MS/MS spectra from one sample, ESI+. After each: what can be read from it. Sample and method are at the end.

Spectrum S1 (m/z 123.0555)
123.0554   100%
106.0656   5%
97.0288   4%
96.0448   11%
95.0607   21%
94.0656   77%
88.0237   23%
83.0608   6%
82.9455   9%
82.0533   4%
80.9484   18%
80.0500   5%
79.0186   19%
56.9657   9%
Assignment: Best ion formula, uncertain: C6H7N2O+. Observed at 20.5 min.

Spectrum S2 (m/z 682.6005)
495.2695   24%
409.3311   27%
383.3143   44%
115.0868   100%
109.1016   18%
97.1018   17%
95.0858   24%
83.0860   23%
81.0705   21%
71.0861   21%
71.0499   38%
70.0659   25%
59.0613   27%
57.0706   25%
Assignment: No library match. Formula: undetermined. Low-mass fragments fit 115.0868 C5H11N2O+, 109.1016 C8H13+, 97.1018 C7H13+, 95.0858 C7H11+, 83.0860 C6H11+, 81.0705 C6H9+, 71.0861 C5H11+. Observed at 20.6 min.

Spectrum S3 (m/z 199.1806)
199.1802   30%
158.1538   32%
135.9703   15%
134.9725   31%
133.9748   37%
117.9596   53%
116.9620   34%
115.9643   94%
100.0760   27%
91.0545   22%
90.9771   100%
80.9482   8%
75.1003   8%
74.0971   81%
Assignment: Best ion formula, uncertain: C11H23N2O+. Some main peaks are unassigned, so the spectrum may be mixed. Observed at 20.6 min.

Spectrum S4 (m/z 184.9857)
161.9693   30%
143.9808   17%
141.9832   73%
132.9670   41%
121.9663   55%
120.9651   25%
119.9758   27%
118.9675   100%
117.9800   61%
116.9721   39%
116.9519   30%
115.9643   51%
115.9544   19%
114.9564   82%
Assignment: Reads as inorganic or metal-containing ion. Estimated probability 0.80. Observed at 20.6 min.

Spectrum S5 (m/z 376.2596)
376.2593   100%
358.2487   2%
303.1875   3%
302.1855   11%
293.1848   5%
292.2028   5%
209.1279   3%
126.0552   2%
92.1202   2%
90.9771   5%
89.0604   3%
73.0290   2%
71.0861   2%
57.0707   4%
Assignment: Best ion formula, uncertain: C21H34N3O3+. Observed at 20.6 min.

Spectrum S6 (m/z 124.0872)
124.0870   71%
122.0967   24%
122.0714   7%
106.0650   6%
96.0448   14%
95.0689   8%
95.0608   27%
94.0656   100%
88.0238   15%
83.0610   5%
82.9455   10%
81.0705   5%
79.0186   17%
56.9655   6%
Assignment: Composition C6H10N3+; not identified further. Observed at 20.6 min.

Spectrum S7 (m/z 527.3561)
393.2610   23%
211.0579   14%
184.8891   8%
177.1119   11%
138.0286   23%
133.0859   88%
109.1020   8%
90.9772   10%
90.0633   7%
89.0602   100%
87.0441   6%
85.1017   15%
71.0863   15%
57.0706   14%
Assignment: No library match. Ranked ion formulas (unconfirmed): C27H52NaO8+ (64% of fragment height). Low-mass fragments fit 133.0859 C6H13O3+, 89.0602 C4H9O2+, 87.0441 C4H7O2+, 85.1017 C6H13+. Commonly read as 133.0859 (polyethylene glycol unit), 89.0602 (polyethylene glycol unit), though other structures fit. Observed at 20.6 min.

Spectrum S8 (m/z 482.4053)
399.3518   4%
355.9930   4%
184.8891   5%
177.1122   14%
152.8989   4%
133.0858   57%
107.0705   5% C4H11O3+
90.9770   5%
89.0602   100%
87.0449   5% C4H7O2+
84.9631   4%
80.9479   4%
71.0860   4%
57.0707   6% C4H9+
Assignment: Likely formula C25H52O7 ([M+NH4]+, ion C25H56NO7+). Estimated probability 0.85. Observed at 20.6 min.
Candidates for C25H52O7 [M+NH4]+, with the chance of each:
CCCCCCCCCCCCCOCCOCCOCCOCCOCCOCCO, p=0.14
CCCCCCCCCCCC(C)OCCOCCOCCOCCOCCOCCO (in silico), p=0.08
not listed, p=0.78

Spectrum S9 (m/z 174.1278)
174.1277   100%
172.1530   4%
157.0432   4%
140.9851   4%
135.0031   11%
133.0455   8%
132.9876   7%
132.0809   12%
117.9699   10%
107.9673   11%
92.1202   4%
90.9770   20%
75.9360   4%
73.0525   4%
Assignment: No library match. Formula: undetermined. Losses from the precursor: C3H6 to 132.0809. Low-mass fragments fit 132.0809 C9H10N+. Observed at 20.6 min.

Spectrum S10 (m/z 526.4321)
457.2914   12%
393.2607   15%
311.2951   7%
252.8769   7%
211.0580   14%
177.1124   12%
159.0422   6%
138.0289   17%
133.0860   60%
109.1015   6% C8H13+
101.0711   6%
89.0602   100%
71.0862   6% C5H11+
57.0707   7% C4H9+
Assignment: Best ion formula, uncertain: C27H60NO8+. This spectrum alone may not be enough to confirm it. Estimated probability 0.72. Observed at 20.6 min.
Candidates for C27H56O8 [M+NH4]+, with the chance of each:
CCCCCCCCCCCCCOCCOCCOCCOCCOCCOCCOCCO, p=0.11
CC(C)CCCCCCCCCCOCCOCCOCCOCCOCCOCCOCCO, p=0.09
not listed, p=0.80

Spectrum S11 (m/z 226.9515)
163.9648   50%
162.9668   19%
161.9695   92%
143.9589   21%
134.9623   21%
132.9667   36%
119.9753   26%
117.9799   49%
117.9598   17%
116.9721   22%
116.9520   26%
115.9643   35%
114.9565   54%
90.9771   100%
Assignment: Reads as inorganic or metal-containing ion. Estimated probability 0.80. Observed at 20.6 min.

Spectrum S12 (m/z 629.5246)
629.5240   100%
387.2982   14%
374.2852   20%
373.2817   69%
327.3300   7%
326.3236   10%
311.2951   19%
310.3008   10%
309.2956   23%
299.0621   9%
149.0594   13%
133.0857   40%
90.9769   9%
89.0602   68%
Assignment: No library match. Formula: undetermined. Low-mass fragments fit 89.0602 C4H9O2+. Commonly read as 89.0602 (polyethylene glycol unit), though other structures fit. Observed at 20.7 min.

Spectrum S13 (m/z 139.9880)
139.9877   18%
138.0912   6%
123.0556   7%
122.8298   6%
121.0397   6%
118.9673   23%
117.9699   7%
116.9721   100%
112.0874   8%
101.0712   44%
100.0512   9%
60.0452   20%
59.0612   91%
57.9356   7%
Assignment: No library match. Formula: undetermined. Observed at 20.7 min.

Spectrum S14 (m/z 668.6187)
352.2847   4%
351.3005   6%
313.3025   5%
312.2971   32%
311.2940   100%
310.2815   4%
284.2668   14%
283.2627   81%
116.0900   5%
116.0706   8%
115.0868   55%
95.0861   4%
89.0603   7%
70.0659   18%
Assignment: Composition C41H82NO5+; not identified further. Observed at 20.7 min.

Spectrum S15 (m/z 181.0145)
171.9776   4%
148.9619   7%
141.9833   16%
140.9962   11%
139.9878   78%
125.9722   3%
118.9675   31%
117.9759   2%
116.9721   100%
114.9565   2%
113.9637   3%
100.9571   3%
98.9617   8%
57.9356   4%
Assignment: Reads as inorganic or metal-containing ion. Estimated probability 0.80. Observed at 20.7 min.

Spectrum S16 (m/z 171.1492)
171.1490   100% precursor
149.9598   5%
130.1596   5%
117.9702   5%
100.0873   5%
92.0495   3% C6H6N+ (loss of C3H13NO)
90.9773   14%
89.0715   61% C3H9N2O+ (loss of C6H10)
87.0558   7% C3H7N2O+ (loss of C6H12)
83.0860   6% C6H11+ (loss of C3H8N2O)
72.0452   31% C3H6NO+ (loss of C6H13N)
62.9824   6%
59.0611   4% C2H7N2+
55.0550   3% C4H7+
Assignment: Tentatively 3-Cyclohexyl-1,1-dimethylurea, CN(C)C(=O)NC1CCCCC1 (C9H18N2O, [M+H]+). Estimated probability 0.61. Observed at 20.8 min.
Candidates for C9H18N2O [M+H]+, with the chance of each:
3-Cyclohexyl-1,1-dimethylurea, CN(C)C(=O)NC1CCCCC1, p=0.61
not listed, p=0.39

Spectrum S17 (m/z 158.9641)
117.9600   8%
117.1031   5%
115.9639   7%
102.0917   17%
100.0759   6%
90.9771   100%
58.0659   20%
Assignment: Reads as inorganic or metal-containing ion. Estimated probability 0.80. Observed at 20.8 min.

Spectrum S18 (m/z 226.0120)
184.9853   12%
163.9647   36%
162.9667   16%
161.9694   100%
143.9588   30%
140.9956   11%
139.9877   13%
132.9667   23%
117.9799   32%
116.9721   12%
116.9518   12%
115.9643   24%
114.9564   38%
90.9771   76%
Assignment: Reads as inorganic or metal-containing ion. Estimated probability 0.80. Observed at 20.8 min.

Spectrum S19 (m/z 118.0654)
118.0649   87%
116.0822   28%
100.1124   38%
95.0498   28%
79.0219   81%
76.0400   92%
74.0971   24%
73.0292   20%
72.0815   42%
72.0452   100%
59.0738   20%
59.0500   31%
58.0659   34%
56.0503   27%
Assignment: Best ion formula, uncertain: C8H8N+. This spectrum alone may not be enough to confirm it. Observed at 20.8 min.

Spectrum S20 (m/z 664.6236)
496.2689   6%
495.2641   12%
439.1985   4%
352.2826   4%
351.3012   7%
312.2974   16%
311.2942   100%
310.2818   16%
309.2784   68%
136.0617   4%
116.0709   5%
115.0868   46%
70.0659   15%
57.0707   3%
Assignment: Likely formula C42H82NO4 ([M]+, ion C42H82NO4+). Observed at 20.8 min.

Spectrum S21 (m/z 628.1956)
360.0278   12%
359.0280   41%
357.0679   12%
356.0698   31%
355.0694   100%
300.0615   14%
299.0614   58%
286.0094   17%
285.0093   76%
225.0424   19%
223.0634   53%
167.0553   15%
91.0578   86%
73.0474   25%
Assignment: Reads as siloxane background ion. Estimated probability 0.95. Observed at 20.9 min.

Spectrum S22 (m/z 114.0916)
114.0915   100% precursor
112.0507   10%
98.0075   5%
91.0579   7%
89.0057   4%
83.0859   5%
80.0349   7%
79.0548   4% C6H7+ (loss of H2O + NH3)
74.0971   38%
74.0608   17% C3H8NO+ (loss of C3H4)
71.0608   4%
71.0299   14%
69.0706   4% C5H9+ (loss of CH3NO)
58.0658   3% C3H8N+ (loss of C3H4O)
Assignment: Best ion formula, uncertain: C6H12NO+. Estimated probability 0.84. Observed at 20.9 min.

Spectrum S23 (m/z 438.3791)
429.3656   6%
362.0505   6%
307.0275   6%
239.1485   13% C10H23O6+
227.2023   6%
195.1237   7% C8H19O5+
184.8895   10%
133.0858   65%
109.1018   6% C8H13+
89.0602   100%
85.0652   8% C5H9O+
80.9484   6%
71.0860   6% C5H11+
57.0709   7% C4H9+
Assignment: Likely formula C23H48O6 ([M+NH4]+, ion C23H52NO6+). Estimated probability 0.86. Observed at 21.0 min.
Candidates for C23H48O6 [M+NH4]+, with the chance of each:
2-[2-[2-[2-(2-tridecoxyethoxy)ethoxy]ethoxy]ethoxy]ethanol, CCCCCCCCCCCCCOCCOCCOCCOCCOCCO, p=0.13
CCCCCCCCCCCC(C)OCCOCCOCCOCCOCCO (in silico), p=0.08
CCCCCCCC(CCCCC)OCCOCCOCCOCCOCCO, p=0.03
not listed, p=0.76

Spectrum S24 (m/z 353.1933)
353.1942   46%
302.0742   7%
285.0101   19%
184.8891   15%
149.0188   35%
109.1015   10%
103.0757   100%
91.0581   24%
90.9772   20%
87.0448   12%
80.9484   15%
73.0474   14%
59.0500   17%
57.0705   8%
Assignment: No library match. Formula: undetermined. Low-mass fragments fit 109.1015 C8H13+, 103.0757 C5H11O2+. Observed at 21.0 min.

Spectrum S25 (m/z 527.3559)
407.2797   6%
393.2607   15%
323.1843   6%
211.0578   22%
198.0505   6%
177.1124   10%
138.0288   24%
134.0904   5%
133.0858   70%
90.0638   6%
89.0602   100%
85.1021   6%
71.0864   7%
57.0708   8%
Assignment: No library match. Ranked ion formulas (unconfirmed): C27H52NaO8+ (63% of fragment height). Low-mass fragments fit 133.0858 C6H13O3+, 89.0602 C4H9O2+. Commonly read as 133.0858 (polyethylene glycol unit), 89.0602 (polyethylene glycol unit), though other structures fit. Observed at 21.0 min.

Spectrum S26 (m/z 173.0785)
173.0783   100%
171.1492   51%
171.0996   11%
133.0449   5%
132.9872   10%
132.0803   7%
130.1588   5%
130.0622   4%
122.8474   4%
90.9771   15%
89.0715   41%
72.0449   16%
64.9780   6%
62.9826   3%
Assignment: Best ion formula, uncertain: C6H14NaO4+. This spectrum alone may not be enough to confirm it. Some main peaks are unassigned, so the spectrum may be mixed. Observed at 21.1 min.

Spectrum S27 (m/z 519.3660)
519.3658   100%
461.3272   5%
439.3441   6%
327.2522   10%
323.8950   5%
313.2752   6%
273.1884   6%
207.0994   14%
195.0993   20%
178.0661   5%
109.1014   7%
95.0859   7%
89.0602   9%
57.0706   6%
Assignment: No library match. Ranked ion formulas (unconfirmed): C29H52NaO6+ (66% of fragment height). Low-mass fragments fit 109.1014 C8H13+, 95.0859 C7H11+, 89.0602 C4H9O2+. Commonly read as 89.0602 (polyethylene glycol unit), though other structures fit. Observed at 21.1 min.

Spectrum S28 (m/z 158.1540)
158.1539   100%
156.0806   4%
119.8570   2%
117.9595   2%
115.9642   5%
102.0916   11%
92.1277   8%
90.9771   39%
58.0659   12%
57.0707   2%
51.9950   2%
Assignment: Likely formula C9H19NO ([M+H]+, ion C9H20NO+). Observed at 21.1 min.

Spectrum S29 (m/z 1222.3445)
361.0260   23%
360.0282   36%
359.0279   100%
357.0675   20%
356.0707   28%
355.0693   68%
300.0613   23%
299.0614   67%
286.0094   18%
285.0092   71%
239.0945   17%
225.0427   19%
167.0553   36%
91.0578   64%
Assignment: Reads as siloxane background ion. Estimated probability 0.95. Observed at 21.1 min.

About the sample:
Species: Streptomyces nojiriensis
Instrument: Q Exactive HF
Study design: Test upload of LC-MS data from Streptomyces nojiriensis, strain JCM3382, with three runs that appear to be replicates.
Run details: strain: JCM3382
Data set: Test upload 20210730 test Data set
